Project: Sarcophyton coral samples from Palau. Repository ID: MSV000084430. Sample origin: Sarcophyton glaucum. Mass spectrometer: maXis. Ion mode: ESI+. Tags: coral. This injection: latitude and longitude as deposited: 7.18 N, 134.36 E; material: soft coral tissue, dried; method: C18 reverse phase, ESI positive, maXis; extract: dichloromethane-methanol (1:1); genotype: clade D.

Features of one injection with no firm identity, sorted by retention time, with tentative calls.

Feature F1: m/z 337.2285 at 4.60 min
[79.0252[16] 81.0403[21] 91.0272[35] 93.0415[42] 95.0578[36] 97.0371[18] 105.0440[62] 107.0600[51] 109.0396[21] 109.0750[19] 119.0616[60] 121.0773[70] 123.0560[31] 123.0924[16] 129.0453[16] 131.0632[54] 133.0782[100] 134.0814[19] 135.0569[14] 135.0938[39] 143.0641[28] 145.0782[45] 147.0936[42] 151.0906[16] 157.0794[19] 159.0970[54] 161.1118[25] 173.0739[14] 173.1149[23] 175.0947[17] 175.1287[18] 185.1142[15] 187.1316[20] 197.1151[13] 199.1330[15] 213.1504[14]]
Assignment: Low-mass fragments fit 129.0453 C8H5N2+, 109.0396 C5H5N2O+, 107.0600 C6H7N2+.

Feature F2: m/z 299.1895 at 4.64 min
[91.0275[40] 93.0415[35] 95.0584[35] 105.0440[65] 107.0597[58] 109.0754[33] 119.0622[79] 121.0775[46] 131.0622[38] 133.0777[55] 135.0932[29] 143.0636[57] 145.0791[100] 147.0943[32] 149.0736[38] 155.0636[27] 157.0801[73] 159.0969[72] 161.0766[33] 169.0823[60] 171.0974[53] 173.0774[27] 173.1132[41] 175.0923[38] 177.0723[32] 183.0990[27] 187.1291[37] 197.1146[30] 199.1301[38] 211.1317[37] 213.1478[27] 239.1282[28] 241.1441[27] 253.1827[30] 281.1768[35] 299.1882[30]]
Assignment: Neutral losses: CH2O2 to 253.1827. Low-mass fragments fit 109.0754 C6H9N2+.

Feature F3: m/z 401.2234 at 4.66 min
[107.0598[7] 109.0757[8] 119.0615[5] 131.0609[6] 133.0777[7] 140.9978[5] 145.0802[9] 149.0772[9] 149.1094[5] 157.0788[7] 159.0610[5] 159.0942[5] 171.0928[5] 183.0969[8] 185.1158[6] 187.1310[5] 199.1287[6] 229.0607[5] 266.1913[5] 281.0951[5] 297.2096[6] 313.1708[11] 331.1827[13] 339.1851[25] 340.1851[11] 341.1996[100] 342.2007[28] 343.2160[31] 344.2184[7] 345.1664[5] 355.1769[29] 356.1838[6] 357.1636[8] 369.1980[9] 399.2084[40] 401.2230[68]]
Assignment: Low-mass fragments fit 131.0609 C8H7N2+, 109.0757 C6H9N2+, 107.0598 C6H7N2+.

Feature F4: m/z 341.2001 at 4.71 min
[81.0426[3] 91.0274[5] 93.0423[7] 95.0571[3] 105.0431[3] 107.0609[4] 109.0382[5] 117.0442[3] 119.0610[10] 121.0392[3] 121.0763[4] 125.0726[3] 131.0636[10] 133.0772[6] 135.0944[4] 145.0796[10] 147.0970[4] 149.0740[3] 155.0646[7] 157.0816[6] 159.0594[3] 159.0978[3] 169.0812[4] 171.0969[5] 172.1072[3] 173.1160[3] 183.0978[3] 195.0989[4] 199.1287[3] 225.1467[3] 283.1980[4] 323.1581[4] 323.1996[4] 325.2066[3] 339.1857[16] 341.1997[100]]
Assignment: Low-mass fragments fit 121.0763 C7H9N2+, 117.0442 C7H5N2+, 107.0609 C6H7N2+.

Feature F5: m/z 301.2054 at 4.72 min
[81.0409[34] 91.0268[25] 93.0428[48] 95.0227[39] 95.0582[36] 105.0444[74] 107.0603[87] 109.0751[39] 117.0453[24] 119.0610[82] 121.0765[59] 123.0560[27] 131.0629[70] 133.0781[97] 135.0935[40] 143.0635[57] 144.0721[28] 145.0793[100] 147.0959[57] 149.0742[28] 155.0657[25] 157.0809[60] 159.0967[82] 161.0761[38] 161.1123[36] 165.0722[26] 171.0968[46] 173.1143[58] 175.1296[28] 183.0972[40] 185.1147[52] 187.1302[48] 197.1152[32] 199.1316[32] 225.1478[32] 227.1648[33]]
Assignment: Unassigned.

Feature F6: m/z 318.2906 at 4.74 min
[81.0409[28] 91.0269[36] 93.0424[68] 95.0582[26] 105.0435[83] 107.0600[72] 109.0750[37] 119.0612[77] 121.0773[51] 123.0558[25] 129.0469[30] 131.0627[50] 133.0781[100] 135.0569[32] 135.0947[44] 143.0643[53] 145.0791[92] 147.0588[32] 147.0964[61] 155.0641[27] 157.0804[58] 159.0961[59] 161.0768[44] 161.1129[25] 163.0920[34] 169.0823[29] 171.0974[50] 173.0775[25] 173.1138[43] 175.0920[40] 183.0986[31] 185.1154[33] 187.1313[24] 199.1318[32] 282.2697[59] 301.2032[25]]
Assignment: Neutral losses: 2 H2O to 282.2697. Low-mass fragments fit 107.0600 C6H7N2+.

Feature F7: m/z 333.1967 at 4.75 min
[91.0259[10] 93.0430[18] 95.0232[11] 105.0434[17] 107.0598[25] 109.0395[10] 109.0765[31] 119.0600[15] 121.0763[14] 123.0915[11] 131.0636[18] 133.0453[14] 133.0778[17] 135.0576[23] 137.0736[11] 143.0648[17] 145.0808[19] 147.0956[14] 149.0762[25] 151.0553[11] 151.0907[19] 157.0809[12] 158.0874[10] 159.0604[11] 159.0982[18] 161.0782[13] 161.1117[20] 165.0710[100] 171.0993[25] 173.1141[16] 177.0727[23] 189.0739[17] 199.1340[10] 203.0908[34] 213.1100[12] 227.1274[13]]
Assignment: Low-mass fragments fit 123.0915 C7H11N2+, 121.0763 C7H9N2+, 119.0600 C7H7N2+, 109.0765 C6H9N2+, 109.0395 C5H5N2O+, 107.0598 C6H7N2+.

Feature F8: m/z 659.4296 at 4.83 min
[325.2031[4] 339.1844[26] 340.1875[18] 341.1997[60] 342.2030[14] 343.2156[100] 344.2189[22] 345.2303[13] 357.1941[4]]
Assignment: Best ion formula, uncertain: C40H60NaO6+. This ion alone may not settle the call. Much of the strong signal is not assigned to this ion.

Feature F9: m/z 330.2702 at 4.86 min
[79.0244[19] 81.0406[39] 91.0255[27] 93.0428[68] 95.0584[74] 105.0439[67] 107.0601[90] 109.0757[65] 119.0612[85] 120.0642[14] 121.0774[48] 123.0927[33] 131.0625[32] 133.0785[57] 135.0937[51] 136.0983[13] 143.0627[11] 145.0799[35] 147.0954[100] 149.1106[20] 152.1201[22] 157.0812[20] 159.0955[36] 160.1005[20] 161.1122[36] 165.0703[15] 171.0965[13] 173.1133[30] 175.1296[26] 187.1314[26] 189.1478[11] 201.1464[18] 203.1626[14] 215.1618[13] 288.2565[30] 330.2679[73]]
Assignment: Low-mass fragments fit 109.0757 C6H9N2+, 107.0601 C6H7N2+.

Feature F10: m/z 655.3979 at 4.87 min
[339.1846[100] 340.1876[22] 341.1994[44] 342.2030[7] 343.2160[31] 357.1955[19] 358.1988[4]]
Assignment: Best ion formula, uncertain: C40H56NaO6+. Much of the strong signal is not assigned to this ion.

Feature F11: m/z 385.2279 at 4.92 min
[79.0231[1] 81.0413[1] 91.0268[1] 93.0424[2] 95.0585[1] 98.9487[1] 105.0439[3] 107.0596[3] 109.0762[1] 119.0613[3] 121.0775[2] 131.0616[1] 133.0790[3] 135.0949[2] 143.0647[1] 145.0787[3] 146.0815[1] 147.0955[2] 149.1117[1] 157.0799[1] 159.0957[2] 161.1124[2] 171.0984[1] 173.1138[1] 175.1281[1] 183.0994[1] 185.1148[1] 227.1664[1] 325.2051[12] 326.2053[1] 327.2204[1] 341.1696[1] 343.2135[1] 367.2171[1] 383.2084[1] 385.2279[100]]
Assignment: Formula candidates: C18H33N4O3S+ (40% of fragment height). Neutral losses: C2H4O2 to 325.2051. Low-mass fragments fit 109.0762 C6H9N2+.

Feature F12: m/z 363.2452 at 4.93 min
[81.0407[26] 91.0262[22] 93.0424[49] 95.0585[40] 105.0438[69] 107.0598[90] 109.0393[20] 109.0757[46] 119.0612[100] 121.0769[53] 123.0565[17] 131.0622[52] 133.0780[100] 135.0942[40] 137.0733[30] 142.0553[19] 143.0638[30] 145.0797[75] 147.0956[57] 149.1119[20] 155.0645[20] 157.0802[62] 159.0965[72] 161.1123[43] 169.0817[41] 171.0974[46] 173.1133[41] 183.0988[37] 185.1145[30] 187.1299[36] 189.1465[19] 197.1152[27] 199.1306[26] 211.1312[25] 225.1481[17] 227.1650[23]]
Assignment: Low-mass fragments fit 109.0757 C6H9N2+, 109.0393 C5H5N2O+, 107.0598 C6H7N2+.

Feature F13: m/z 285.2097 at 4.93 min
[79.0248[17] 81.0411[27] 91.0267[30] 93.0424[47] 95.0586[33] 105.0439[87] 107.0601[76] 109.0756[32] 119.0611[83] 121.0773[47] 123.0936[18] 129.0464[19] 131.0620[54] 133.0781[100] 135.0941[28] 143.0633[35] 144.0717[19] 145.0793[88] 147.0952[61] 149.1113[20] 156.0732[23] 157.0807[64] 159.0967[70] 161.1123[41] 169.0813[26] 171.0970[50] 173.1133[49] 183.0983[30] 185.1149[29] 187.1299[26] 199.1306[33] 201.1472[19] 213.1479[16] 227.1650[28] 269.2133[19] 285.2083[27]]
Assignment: Low-mass fragments fit 109.0756 C6H9N2+.

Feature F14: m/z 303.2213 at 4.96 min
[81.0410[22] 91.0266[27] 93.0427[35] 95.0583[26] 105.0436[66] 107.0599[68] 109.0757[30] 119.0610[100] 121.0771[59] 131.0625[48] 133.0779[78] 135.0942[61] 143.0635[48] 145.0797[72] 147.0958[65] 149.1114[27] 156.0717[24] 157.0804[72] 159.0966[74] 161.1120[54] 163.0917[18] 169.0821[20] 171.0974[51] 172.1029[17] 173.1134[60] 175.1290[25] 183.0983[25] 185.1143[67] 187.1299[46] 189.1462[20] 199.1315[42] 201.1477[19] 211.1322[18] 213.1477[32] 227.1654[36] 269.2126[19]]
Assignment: Unassigned.

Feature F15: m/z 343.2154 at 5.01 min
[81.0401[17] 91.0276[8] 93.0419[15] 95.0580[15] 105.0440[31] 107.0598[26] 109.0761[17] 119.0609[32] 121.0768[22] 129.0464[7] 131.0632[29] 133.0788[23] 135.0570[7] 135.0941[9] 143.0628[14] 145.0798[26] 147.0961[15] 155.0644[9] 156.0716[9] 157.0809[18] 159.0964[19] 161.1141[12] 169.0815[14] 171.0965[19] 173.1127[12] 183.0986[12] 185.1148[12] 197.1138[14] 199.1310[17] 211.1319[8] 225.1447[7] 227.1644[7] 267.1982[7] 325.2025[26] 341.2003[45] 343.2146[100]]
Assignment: Low-mass fragments fit 119.0609 C7H7N2+, 109.0761 C6H9N2+, 107.0598 C6H7N2+.

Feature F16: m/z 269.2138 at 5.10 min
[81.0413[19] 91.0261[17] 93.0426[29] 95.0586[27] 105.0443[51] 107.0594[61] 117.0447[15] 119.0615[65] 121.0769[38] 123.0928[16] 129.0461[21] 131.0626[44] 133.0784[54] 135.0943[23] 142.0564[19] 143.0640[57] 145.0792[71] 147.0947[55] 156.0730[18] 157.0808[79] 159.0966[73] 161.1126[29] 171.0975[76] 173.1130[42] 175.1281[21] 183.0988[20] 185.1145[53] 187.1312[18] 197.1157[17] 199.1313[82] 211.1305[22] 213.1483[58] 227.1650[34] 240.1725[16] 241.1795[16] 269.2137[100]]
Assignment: No confident match or formula.
